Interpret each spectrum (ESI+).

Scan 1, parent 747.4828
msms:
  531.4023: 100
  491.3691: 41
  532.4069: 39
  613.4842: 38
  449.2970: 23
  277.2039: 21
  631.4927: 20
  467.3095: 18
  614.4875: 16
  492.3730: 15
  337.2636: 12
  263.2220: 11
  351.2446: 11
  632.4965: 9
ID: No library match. Formula candidates: C40H68N4O7P+, score 0.10. Retention 345 s.

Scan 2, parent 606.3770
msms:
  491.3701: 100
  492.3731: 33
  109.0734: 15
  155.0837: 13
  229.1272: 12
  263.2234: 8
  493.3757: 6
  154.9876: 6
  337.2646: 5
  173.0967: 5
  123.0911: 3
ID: Best ion formula, uncertain: C30H57NO9P+. This ion alone may not settle the call. Retention 349 s.

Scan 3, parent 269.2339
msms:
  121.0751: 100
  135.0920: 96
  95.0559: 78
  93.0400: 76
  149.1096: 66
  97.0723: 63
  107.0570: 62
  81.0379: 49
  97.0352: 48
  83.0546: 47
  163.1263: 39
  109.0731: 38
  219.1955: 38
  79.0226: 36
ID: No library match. Formula: undetermined. Retention 349 s.

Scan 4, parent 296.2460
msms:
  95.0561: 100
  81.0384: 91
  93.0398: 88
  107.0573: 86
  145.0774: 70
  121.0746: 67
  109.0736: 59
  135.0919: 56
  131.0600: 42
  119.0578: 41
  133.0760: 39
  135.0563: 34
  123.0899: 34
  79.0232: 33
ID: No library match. Formula: undetermined. Fragments with one fitting formula: 135.0919 C8H11N2+. Retention 352 s.

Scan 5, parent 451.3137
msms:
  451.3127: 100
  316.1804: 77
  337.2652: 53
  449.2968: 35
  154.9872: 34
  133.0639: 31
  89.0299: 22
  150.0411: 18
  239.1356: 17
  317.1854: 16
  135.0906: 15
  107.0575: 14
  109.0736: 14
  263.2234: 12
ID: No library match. Formula: undetermined. Retention 363 s.

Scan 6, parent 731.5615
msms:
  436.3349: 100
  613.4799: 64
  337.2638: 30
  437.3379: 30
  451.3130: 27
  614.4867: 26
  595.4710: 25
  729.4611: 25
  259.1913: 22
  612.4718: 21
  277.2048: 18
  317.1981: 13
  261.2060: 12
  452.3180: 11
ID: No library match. Formula: undetermined. Retention 363 s.

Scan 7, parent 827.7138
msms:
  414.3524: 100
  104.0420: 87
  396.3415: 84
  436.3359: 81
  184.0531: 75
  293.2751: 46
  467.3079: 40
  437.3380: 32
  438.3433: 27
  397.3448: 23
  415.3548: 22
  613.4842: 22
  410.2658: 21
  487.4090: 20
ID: Best ion formula, uncertain: C53H95O6+. Retention 366 s.

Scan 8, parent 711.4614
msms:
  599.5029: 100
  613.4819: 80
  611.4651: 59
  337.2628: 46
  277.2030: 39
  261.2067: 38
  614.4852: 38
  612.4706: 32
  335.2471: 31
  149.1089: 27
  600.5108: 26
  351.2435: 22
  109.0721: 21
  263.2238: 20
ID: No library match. Formula: undetermined. Neutral losses: H3PO4 to 613.4819. Retention 373 s.

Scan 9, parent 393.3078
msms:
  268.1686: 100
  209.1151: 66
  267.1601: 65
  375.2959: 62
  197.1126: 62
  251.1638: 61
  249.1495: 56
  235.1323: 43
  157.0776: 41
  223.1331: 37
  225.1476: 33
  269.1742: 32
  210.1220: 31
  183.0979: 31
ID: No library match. Formula: undetermined. Neutral losses: H2O to 375.2959. Retention 376 s.

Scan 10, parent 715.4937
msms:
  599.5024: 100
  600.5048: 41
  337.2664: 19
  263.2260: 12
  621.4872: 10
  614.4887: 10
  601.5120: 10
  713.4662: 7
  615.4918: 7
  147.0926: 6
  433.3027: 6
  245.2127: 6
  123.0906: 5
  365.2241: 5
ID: Best ion formula, uncertain: C39H72O9P+. This ion alone may not settle the call. Much of the strong signal is not assigned to this ion. Retention 379 s.

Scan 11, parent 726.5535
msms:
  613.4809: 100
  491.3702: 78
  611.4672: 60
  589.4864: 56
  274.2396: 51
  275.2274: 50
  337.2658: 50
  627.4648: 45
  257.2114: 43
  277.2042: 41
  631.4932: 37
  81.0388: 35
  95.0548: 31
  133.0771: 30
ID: Best ion formula, uncertain: C41H76NO9+. This scan alone may not settle the call. Retention 386 s.

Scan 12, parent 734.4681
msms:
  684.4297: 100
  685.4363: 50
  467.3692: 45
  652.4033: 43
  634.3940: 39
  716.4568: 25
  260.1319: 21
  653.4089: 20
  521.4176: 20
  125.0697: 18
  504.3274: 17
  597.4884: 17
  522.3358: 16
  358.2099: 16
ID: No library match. Formula: undetermined. Neutral losses: H2O to 716.4568. Retention 387 s.

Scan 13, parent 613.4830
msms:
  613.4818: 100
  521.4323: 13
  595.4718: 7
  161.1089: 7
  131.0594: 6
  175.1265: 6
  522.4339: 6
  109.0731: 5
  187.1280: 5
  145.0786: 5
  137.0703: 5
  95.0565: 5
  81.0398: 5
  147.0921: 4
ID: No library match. Formula: undetermined. Neutral losses: H2O to 595.4718. Fragments with one fitting formula: 147.0921 C9H11N2+. Retention 389 s.

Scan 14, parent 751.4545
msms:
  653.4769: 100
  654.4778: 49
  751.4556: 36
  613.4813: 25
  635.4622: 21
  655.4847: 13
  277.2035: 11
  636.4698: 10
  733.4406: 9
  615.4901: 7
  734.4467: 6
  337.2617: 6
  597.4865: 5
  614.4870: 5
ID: Best ion formula, uncertain: C39H69NaO10P+. This ion alone may not settle the call. Confidence 0.60. Retention 390 s.

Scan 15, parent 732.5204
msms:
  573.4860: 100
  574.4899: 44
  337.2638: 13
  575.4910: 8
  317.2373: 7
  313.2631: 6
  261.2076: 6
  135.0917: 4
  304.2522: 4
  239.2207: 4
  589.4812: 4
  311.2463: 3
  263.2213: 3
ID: Best ion formula, uncertain: C39H75NO9P+. This ion alone may not settle the call. Confidence 0.89. Retention 400 s.

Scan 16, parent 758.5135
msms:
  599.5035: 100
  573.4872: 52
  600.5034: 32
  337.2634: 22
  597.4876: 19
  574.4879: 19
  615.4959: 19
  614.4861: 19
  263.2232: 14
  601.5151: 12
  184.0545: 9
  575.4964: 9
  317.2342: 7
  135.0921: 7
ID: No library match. Formula: undetermined. Fragments with one fitting formula: 135.0921 C8H11N2+. Retention 407 s.

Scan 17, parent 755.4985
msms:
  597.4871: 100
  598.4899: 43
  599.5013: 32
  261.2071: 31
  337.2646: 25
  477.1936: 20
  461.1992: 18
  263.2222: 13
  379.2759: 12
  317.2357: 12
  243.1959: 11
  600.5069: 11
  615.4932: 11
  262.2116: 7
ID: Best ion formula, uncertain: C41H71O12+. This ion alone may not settle the call. Confidence 0.56. Retention 417 s.

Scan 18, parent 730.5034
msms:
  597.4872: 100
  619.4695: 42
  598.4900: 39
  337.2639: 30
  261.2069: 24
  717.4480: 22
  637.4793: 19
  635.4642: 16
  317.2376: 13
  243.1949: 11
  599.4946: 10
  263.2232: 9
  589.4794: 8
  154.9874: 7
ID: Best ion formula, uncertain: C39H73NO9P+. This scan alone may not settle the call. Retention 422 s.

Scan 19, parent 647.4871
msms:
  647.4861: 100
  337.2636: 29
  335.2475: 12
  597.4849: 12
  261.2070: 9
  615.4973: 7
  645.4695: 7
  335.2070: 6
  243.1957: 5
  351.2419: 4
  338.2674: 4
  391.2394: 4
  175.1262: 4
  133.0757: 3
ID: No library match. Formula candidates: C34H67N2O9+, score 0.11. Fragments with one fitting formula: 133.0757 C8H9N2+. Retention 432 s.

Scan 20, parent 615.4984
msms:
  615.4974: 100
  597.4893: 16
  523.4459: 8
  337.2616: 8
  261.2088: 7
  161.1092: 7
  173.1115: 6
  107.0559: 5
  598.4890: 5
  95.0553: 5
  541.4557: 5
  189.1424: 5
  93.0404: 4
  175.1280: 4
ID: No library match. Formula: undetermined. Retention 434 s.

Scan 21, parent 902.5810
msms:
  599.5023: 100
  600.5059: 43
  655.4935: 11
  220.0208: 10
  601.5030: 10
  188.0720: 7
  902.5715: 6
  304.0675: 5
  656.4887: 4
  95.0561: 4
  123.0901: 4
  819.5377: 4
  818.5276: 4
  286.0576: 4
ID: Best ion formula, uncertain: C47H85NO13P+. This spectrum alone may not be enough to confirm it. Confidence 0.65. Retention 435 s.

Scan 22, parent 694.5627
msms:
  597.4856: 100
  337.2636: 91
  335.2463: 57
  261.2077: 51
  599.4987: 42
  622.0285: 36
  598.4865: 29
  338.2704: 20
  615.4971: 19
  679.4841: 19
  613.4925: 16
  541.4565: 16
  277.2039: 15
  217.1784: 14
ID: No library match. Formula: undetermined. Retention 436 s.

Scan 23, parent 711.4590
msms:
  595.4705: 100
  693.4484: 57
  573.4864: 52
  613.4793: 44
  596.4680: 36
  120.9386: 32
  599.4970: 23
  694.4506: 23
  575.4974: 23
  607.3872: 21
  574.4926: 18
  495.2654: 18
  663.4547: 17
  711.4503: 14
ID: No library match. Formula: undetermined. Neutral losses: H2O to 693.4484, CH4S to 663.4547, H3PO4 to 613.4793. Retention 451 s.

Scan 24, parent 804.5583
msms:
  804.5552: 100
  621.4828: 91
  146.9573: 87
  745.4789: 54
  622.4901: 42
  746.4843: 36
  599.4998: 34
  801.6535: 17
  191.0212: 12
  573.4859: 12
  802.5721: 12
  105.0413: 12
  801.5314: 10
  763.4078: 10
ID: Best ion formula, uncertain: C44H80NNaO8P+. This ion alone may not settle the call. Confidence 0.63. Retention 466 s.

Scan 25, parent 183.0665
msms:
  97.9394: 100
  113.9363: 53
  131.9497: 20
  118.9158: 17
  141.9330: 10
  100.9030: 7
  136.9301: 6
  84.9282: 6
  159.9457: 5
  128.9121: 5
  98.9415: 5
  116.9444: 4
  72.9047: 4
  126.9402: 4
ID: Likely inorganic or metal-containing ion. Confidence 0.80. Retention 582 s.

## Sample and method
Source: Agaricus buckmacadooi
Mass spectrometer: impact HD
Extract: methanol
Material: mushroom fruiting body tissue
Setting: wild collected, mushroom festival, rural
Data set: Mount Pisgah Mushrooms 2019 Samples
